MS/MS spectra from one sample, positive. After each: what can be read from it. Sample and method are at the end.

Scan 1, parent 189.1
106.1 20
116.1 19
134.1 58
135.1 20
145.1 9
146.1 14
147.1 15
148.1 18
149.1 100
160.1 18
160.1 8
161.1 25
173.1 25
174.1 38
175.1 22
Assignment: Best ion formula, uncertain: C12H17N2+. A better scan would help confirm this. Elutes at 11.2 min.
Candidates for C12H16N2 [M+H]+, with the chance of each: 2-(N,2,4,6-tetramethylanilino)acetonitrile, Cc1cc(C)c(N(C)CC#N)c(C)c1, p=19% | something else, p=81%

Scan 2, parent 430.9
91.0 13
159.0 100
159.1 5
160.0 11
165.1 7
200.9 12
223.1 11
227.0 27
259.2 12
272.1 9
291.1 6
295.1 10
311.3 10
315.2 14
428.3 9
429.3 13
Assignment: Reads as inorganic or metal-containing ion. A better scan would help confirm this. Elutes at 10.9 min.

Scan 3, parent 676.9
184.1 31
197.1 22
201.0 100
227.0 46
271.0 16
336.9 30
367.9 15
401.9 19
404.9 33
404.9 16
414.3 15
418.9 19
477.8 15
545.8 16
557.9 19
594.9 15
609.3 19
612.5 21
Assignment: Reads as inorganic or metal-containing ion. Elutes at 10.7 min.

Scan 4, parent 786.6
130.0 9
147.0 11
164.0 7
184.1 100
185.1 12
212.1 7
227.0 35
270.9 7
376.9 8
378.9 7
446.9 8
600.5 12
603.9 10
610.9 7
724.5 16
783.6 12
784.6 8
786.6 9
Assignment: Ion C44H85NO8P+, likely [M]+ of C44H85NO8P; structure open. A better scan would help confirm this. Elutes at 10.7 min.

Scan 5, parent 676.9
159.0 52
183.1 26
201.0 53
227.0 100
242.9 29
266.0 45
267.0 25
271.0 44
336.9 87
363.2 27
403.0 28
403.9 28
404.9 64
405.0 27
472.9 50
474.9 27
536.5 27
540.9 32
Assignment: Reads as inorganic or metal-containing ion. Elutes at 10.8 min.

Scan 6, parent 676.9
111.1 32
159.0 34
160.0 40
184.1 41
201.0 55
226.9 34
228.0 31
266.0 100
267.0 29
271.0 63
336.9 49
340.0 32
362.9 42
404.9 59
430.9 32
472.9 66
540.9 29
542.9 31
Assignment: Reads as inorganic or metal-containing ion. Elutes at 10.9 min.

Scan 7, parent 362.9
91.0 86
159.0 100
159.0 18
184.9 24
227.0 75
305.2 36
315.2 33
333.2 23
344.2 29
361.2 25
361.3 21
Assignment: Reads as inorganic or metal-containing ion. A better scan would help confirm this. Elutes at 10.9 min.

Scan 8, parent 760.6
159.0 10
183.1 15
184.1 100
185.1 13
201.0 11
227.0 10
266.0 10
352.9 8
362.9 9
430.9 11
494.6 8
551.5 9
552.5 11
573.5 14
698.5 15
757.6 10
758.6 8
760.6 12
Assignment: Tentatively the lipid PC 34:1 (C42H82NO8P, [M+H]+). A better scan would help confirm this. Elutes at 11.3 min.

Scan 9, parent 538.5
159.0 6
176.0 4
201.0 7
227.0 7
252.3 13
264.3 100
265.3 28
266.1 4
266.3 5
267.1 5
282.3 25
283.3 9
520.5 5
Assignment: Probably Cer 34:1;O2, C34H67NO3, as [M+H]+. Elutes at 11.0 min.

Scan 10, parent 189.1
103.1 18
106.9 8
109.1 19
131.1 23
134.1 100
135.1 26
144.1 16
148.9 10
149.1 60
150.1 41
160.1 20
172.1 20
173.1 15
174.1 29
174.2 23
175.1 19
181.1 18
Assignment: The ion is C12H17N2+. A better scan would help confirm this. Elutes at 11.1 min.

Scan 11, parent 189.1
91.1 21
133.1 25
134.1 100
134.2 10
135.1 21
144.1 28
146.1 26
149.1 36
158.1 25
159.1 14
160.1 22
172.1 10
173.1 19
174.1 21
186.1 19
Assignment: The ion is C12H17N2+. A better scan would help confirm this. Elutes at 11.1 min.

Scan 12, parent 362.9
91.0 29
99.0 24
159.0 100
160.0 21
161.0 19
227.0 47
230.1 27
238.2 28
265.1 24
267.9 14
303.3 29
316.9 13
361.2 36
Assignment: Reads as inorganic or metal-containing ion. A better scan would help confirm this. Elutes at 10.9 min.

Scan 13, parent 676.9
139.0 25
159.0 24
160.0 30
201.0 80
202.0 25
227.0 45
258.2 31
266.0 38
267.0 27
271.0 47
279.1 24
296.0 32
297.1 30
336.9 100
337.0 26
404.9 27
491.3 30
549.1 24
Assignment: Reads as inorganic or metal-containing ion. Elutes at 10.8 min.

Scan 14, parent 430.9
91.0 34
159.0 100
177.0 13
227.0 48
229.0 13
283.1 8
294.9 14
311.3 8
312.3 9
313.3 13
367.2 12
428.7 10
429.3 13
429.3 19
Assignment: Reads as inorganic or metal-containing ion. Elutes at 10.9 min.

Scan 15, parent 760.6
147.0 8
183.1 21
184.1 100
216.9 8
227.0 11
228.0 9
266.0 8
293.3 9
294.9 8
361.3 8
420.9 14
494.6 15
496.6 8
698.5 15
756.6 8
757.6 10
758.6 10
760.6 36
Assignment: [M+H]+ of PC 34:1, C42H82NO8P. A better scan would help confirm this. Elutes at 11.2 min.

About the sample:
Species: Homo sapiens
Mass spectrometer: maXis
Extract: ethyl acetate then methanol
Material: sputum
Method: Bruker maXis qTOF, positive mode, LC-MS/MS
Clinical group: cystic fibrosis
Dataset: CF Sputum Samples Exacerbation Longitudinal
